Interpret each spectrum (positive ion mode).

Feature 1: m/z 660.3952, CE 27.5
mass = 55.0550 height = 66 assignment = C4H7+
mass = 59.0500 height = 63 assignment = C3H7O+
mass = 67.0550 height = 272 assignment = C5H7+
mass = 69.0707 height = 93 assignment = C5H9+
mass = 79.0549 height = 185 assignment = C6H7+
mass = 81.0705 height = 386 assignment = C6H9+
mass = 83.0862 height = 82 assignment = C6H11+
mass = 91.0548 height = 139 assignment = C7H7+
mass = 93.0704 height = 274 assignment = C7H9+
mass = 95.0860 height = 110 assignment = C7H11+
mass = 97.0652 height = 59 assignment = C6H9O+
mass = 105.0702 height = 78 assignment = C8H9+
mass = 107.0859 height = 155 assignment = C8H11+
mass = 117.0701 height = 68 assignment = C9H9+
mass = 119.0858 height = 44 assignment = C9H11+
mass = 121.1014 height = 102 assignment = C9H13+
mass = 131.0857 height = 70 assignment = C10H11+
mass = 133.1013 height = 86 assignment = C10H13+
mass = 135.1164 height = 62 assignment = C10H15+
mass = 149.1326 height = 121 assignment = C11H17+
mass = 159.1168 height = 88 assignment = C12H15+
mass = 195.1377 height = 70 assignment = C12H19O2+
mass = 269.1746 height = 234 assignment = C15H25O4+
mass = 445.2954 height = 130
mass = 463.3053 height = 1000 assignment = C27H43O6+
Result: Likely formula C33H54O12 ([M+NH4]+, ion C33H58NO12+).

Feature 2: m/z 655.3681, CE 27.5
mass = 55.0551 height = 429 assignment = C4H7+
mass = 67.0550 height = 997 assignment = C5H7+
mass = 69.0706 height = 329 assignment = C5H9+
mass = 79.0549 height = 748 assignment = C6H7+
mass = 81.0342 height = 500 assignment = C5H5O+
mass = 81.0706 height = 1000 assignment = C6H9+
mass = 83.0862 height = 322 assignment = C6H11+
mass = 91.0547 height = 927 assignment = C7H7+
mass = 93.0705 height = 546 assignment = C7H9+
mass = 95.0496 height = 365 assignment = C6H7O+
mass = 95.0860 height = 429 assignment = C7H11+
mass = 105.0703 height = 605 assignment = C8H9+
mass = 107.0498 height = 349 assignment = C7H7O+
mass = 107.0858 height = 409 assignment = C8H11+
mass = 117.0702 height = 284 assignment = C9H9+
mass = 119.0859 height = 425 assignment = C9H11+
mass = 129.0698 height = 402 assignment = C10H9+
mass = 131.0858 height = 475 assignment = C10H11+
mass = 133.1014 height = 301 assignment = C10H13+
mass = 143.0857 height = 324 assignment = C11H11+
mass = 145.1014 height = 248 assignment = C11H13+
mass = 351.2318 height = 303 assignment = C24H31O2+
mass = 369.2413 height = 505
mass = 401.2671 height = 559
mass = 459.2732 height = 293
mass = 461.2898 height = 303 assignment = C27H41O6+
mass = 475.3047 height = 549
mass = 493.3173 height = 361 assignment = C28H45O7+
Result: Tentative composition C34H55O12+.

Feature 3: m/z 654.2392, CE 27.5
mass = 69.0343 height = 76 assignment = C4H5O+
mass = 81.0342 height = 40 assignment = C5H5O+
mass = 85.0290 height = 78 assignment = C4H5O2+
mass = 97.0289 height = 89 assignment = C5H5O2+
mass = 105.0187 height = 44 assignment = C3H5O4+
mass = 109.0652 height = 74 assignment = C7H9O+
mass = 127.0392 height = 61 assignment = C6H7O3+
mass = 133.0649 height = 88 assignment = C9H9O+
mass = 137.0598 height = 1000 assignment = C8H9O2+
mass = 179.0702 height = 84 assignment = C10H11O3+
mass = 269.1008 height = 76
Result: Likely formula C30H36O15 ([M+NH4]+, ion C30H40NO15+).

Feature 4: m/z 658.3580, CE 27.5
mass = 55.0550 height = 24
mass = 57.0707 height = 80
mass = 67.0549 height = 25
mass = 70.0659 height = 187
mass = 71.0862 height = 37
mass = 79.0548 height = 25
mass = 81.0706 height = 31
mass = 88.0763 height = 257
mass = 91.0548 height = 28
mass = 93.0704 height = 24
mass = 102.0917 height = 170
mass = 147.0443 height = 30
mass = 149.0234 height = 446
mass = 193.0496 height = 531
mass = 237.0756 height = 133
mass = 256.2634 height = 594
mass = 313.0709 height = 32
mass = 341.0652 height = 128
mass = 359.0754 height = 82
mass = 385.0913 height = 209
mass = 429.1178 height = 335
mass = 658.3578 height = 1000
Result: Small ions: 102.0917 C5H12NO+, 88.0763 C4H10NO+.

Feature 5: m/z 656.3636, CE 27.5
mass = 55.0551 height = 286 assignment = C4H7+
mass = 67.0550 height = 312 assignment = C5H7+
mass = 69.0707 height = 99 assignment = C5H9+
mass = 79.0549 height = 267 assignment = C6H7+
mass = 81.0342 height = 94 assignment = C5H5O+
mass = 81.0706 height = 259 assignment = C6H9+
mass = 83.0861 height = 186 assignment = C6H11+
mass = 91.0547 height = 258 assignment = C7H7+
mass = 93.0703 height = 166 assignment = C7H9+
mass = 95.0862 height = 105 assignment = C7H11+
mass = 97.1016 height = 247 assignment = C7H13+
mass = 103.0546 height = 99 assignment = C8H7+
mass = 105.0703 height = 186 assignment = C8H9+
mass = 107.0858 height = 124 assignment = C8H11+
mass = 117.0701 height = 283 assignment = C9H9+
mass = 119.0858 height = 122 assignment = C9H11+
mass = 125.0963 height = 256 assignment = C8H13O+
mass = 129.0700 height = 133 assignment = C10H9+
mass = 131.0856 height = 223 assignment = C10H11+
mass = 155.0856 height = 94 assignment = C12H11+
mass = 189.1127 height = 125 assignment = C9H17O4+
mass = 197.1328 height = 128 assignment = C15H17+
mass = 215.1430 height = 322 assignment = C15H19O+
mass = 227.1269 height = 161
mass = 367.2271 height = 125
mass = 441.2636 height = 588
mass = 459.2736 height = 1000
mass = 477.2839 height = 105
Result: Likely formula C33H50O12 ([M+NH4]+, ion C33H54NO12+).

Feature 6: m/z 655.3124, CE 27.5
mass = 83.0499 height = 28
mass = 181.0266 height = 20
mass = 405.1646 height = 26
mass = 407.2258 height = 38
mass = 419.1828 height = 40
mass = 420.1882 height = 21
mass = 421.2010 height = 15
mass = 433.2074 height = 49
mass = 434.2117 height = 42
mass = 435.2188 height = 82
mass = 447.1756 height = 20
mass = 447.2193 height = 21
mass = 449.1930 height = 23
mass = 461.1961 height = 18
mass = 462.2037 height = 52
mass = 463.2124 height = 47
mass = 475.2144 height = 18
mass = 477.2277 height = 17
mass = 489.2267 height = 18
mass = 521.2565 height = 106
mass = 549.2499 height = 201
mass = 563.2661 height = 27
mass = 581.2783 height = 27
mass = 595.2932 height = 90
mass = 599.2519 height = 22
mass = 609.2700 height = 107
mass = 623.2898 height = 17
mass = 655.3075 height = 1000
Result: Losses from the precursor: C4H8 to 599.2519, C2H4O2 to 595.2932.

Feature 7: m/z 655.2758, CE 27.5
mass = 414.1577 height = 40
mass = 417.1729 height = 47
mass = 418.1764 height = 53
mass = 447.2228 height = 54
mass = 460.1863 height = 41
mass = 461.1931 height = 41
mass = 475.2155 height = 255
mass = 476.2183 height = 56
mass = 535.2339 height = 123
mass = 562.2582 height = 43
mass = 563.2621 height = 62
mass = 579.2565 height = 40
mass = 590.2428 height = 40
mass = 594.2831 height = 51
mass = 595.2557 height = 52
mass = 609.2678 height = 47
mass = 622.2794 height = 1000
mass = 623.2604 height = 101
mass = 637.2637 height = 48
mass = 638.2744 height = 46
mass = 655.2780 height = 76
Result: Tentative composition C36H39N4O8+.

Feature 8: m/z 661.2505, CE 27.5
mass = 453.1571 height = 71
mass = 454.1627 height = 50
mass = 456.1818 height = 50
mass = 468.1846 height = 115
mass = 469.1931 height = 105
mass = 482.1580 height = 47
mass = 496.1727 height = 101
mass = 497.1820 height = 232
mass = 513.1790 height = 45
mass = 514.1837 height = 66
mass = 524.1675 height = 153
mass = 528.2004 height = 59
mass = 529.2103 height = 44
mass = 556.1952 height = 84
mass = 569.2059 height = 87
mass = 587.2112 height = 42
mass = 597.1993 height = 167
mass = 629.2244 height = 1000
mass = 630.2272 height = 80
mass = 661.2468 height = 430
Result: Losses from the precursor: CH4O to 629.2244. Candidate ion formulas, none certain: C34H37N4O10+ (score 0.09, explains 92%).

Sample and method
Organism listed for the study: Artocarpus heterophyllus
Instrument: Q Exactive
Data set: Reference metabolome of Artocarpus heterophyllus, several tissues, redundant spectra removed
